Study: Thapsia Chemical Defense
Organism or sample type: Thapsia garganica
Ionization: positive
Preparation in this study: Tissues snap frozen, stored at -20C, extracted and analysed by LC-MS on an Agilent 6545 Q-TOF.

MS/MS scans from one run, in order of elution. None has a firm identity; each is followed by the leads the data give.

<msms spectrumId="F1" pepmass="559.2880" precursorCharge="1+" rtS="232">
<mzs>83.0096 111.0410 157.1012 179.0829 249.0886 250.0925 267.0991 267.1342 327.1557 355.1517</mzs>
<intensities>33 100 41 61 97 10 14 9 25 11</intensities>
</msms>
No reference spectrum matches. Candidate ion formulas, none certain: C29H44NaO9+ (92% of fragment height). By mass alone: 157.1012 C12H13+.

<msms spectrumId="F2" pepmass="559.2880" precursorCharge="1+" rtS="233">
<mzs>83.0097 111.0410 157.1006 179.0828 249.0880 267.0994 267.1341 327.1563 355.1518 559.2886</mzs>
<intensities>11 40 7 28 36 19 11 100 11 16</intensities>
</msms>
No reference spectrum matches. Candidate ion formulas, none certain: C29H44NaO9+ (92% of fragment height). By mass alone: 157.1006 C12H13+.

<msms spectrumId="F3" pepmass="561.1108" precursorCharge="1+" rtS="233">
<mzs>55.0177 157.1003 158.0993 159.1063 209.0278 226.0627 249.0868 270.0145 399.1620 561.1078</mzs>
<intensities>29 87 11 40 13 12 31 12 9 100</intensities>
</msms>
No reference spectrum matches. No confident formula. By mass alone: 157.1003 C12H13+, 55.0177 C3H3O+.

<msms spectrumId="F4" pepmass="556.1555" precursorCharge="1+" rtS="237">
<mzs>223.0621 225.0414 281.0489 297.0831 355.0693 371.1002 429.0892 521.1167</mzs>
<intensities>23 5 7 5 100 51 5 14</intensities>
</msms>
Reads as siloxane background ion. (p = 0.95)

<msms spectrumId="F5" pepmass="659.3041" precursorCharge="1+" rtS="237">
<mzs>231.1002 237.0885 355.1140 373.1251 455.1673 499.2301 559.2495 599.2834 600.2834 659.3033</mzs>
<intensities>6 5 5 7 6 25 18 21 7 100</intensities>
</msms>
Ion formula probably C33H48NaO12+. (p = 0.65).
Peak assignments: 659.3033 precursor; 455.1673 C23H28NaO8+; 373.1251 C18H22NaO7+; 355.1140 C18H20NaO6+; 237.0885 C14H14NaO2+

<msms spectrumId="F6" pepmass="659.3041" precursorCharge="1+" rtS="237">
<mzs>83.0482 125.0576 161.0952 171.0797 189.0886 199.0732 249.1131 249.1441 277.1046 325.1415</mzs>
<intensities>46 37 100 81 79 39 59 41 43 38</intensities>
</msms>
C33H48NaO12+; most likely C33H48O12 as [M+Na]+. No structure assigned. This scan alone may not settle the call. (p = 0.80).
Peak assignments: 277.1046 C13H18NaO5+; 249.1131 C14H17O4+; 199.0732 C11H12NaO2+; 189.0886 C10H14NaO2+; 171.0797 C12H11O+; 161.0952 C11H13O+; 125.0576 C5H10NaO2+; 83.0482 C5H7O+
Possible structures for C33H48O12 [M+Na]+ (probability): 0.08 CC=C(C)C(=O)OC1C(C)=C2C(C1OC(=O)CCCCCC)C(C)(OC(C)=O)CC(OC(=O)CCC)C1(O)C2OC(=O)C1(C)O (in silico); 0.06 CC=C(C)C(=O)OC1C(C)=C2C(C1OC(=O)CCCCCCC)C(C)(OC(C)=O)CC(OC(=O)CC)C1(O)C2OC(=O)C1(C)O; 0.04 CC=C(C)C(=O)OC1C(C)=C2C(C1OC(=O)CCCCC)C(C)(OC(C)=O)CC(OC(=O)CCC)C1(O)C2OC2OCOC21C; 0.82 other

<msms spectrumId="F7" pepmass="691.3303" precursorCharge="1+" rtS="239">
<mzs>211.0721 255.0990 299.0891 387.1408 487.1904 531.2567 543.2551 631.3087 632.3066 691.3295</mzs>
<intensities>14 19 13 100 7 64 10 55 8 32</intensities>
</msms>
Tentatively CC=C(C)C(=O)OC1C(C)=C2C(C1OC(=O)CCCCCCC)C(C)(OC(C)=O)CC(OC(=O)CCC)C(O)(C(C)(O)C(=O)O)C2O (C34H52O13, [M+Na]+). (p = 0.64).
Peak assignments: 691.3295 precursor; 631.3087 C32H48NaO11+ (loss of C2H4O2); 543.2551 C28H40NaO9+ (loss of C6H12O4); 487.1904 C24H32NaO9+; 255.0990 C14H16NaO3+; 211.0721 C12H12NaO2+
Possible structures for C34H52O13 [M+Na]+ (probability): 0.64 CC=C(C)C(=O)OC1C(C)=C2C(C1OC(=O)CCCCCCC)C(C)(OC(C)=O)CC(OC(=O)CCC)C(O)(C(C)(O)C(=O)O)C2O; 0.36 other

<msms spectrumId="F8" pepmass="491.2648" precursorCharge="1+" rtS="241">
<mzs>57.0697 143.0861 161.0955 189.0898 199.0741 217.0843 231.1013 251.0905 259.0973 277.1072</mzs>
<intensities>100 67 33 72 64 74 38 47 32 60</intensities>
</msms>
C27H39O8+; most likely C27H38O8 as [M+H]+. No structure assigned. This scan alone may not settle the call. (p = 0.75).
Peak assignments: 277.1072 C15H17O5+; 259.0973 C15H15O4+; 251.0905 C13H15O5+; 231.1013 C14H15O3+; 217.0843 C13H13O3+; 199.0741 C13H11O2+; 189.0898 C12H13O2+; 161.0955 C11H13O+; 143.0861 C11H11+; 57.0697 C4H9+

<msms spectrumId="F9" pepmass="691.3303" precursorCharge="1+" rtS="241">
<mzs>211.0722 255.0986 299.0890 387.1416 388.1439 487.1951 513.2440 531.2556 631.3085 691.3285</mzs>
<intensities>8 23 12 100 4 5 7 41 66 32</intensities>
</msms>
Tentatively CC=C(C)C(=O)OC1C(C)=C2C(C1OC(=O)CCCCCCC)C(C)(OC(C)=O)CC(OC(=O)CCC)C(O)(C(C)(O)C(=O)O)C2O (C34H52O13, [M+Na]+). (p = 0.65).
Peak assignments: 691.3285 precursor; 631.3085 C32H48NaO11+ (loss of C2H4O2); 513.2440 C27H38NaO8+ (loss of C7H14O5); 487.1951 C24H32NaO9+; 299.0890 C15H16NaO5+; 255.0986 C14H16NaO3+; 211.0722 C12H12NaO2+
Possible structures for C34H52O13 [M+Na]+ (probability): 0.65 CC=C(C)C(=O)OC1C(C)=C2C(C1OC(=O)CCCCCCC)C(C)(OC(C)=O)CC(OC(=O)CCC)C(O)(C(C)(O)C(=O)O)C2O; 0.35 other

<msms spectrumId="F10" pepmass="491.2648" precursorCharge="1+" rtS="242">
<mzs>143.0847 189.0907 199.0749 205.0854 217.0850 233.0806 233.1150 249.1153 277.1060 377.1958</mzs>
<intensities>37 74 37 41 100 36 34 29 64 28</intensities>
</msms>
Ion formula probably C27H39O8+. (p = 0.61).
Peak assignments: 377.1958 C21H29O6+ (loss of C6H10O2); 277.1060 C15H17O5+; 233.0806 C13H13O4+; 217.0850 C13H13O3+; 205.0854 C12H13O3+; 199.0749 C13H11O2+; 189.0907 C12H13O2+; 143.0847 C11H11+

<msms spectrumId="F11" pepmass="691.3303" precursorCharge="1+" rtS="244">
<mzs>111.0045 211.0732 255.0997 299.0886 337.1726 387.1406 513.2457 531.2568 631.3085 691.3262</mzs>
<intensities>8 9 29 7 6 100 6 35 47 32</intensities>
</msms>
Tentatively CC=C(C)C(=O)OC1C(C)=C2C(C1OC(=O)CCCCCCC)C(C)(OC(C)=O)CC(OC(=O)CCC)C(O)(C(C)(O)C(=O)O)C2O (C34H52O13, [M+Na]+). (p = 0.63).
Peak assignments: 691.3262 precursor; 631.3085 C32H48NaO11+ (loss of C2H4O2); 513.2457 C27H38NaO8+ (loss of C7H14O5); 387.1406 C19H24NaO7+; 299.0886 C15H16NaO5+; 211.0732 C12H12NaO2+; 111.0045 C3H4NaO3+
Possible structures for C34H52O13 [M+Na]+ (probability): 0.63 CC=C(C)C(=O)OC1C(C)=C2C(C1OC(=O)CCCCCCC)C(C)(OC(C)=O)CC(OC(=O)CCC)C(O)(C(C)(O)C(=O)O)C2O; 0.37 other

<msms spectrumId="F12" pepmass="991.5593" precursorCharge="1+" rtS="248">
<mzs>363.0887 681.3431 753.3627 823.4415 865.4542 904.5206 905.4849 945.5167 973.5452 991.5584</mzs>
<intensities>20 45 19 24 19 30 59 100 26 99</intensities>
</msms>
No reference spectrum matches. No confident formula. Mass differences fit H2O to 973.5452, C2H6O to 945.5167.

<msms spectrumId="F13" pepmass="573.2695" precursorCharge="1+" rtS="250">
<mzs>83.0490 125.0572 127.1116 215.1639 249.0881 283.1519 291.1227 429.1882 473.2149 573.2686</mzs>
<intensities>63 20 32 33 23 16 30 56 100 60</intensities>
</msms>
[M+Na]+ of C29H42O10, probably Neohelmanthicin B, CC=C(C)C(=O)OC(c1cc(OC)c2c(c1)OCO2)C(C)OC(=O)C(C)(O)C(C)OC(=O)CCCCCCC. (p = 0.73).
Peak assignments: 573.2686 precursor; 291.1227 C16H19O5+; 249.0881 C15H14NaO2+; 215.1639 C12H23O3+; 127.1116 C8H15O+; 125.0572 C5H10NaO2+; 83.0490 C5H7O+
Possible structures for C29H42O10 [M+Na]+ (probability): 0.73 Neohelmanthicin B, CC=C(C)C(=O)OC(c1cc(OC)c2c(c1)OCO2)C(C)OC(=O)C(C)(O)C(C)OC(=O)CCCCCCC; 0.27 other

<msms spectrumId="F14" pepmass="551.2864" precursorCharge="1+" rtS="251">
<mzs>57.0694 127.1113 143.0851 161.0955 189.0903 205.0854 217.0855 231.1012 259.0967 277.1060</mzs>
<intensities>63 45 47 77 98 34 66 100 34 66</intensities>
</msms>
C29H43O10+; most likely C29H42O10 as [M+H]+. No structure assigned. (p = 0.81).
Peak assignments: 277.1060 C15H17O5+; 259.0967 C15H15O4+; 231.1012 C14H15O3+; 217.0855 C13H13O3+; 205.0854 C12H13O3+; 189.0903 C12H13O2+; 161.0955 C11H13O+; 143.0851 C11H11+; 127.1113 C8H15O+; 57.0694 C4H9+
Possible structures for C29H44O11 [M+H-H2O]+ (probability): 0.11 CCCCCCCC(=O)OC1C(O)C(C)=C2C1C(C)(OC(C)=O)CC(OC(=O)CCC)C1(O)C2OC(=O)C1(C)O; 0.89 other

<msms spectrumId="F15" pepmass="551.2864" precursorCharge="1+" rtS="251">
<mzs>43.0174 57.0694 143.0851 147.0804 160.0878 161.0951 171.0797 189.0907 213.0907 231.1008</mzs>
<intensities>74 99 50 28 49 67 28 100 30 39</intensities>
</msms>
Ion formula probably C29H43O10+. (p = 0.81).
Peak assignments: 231.1008 C14H15O3+; 213.0907 C14H13O2+; 189.0907 C12H13O2+; 171.0797 C12H11O+; 161.0951 C11H13O+; 160.0878 C11H12O+•; 147.0804 C10H11O+; 143.0851 C11H11+; 57.0694 C4H9+; 43.0174 C2H3O+
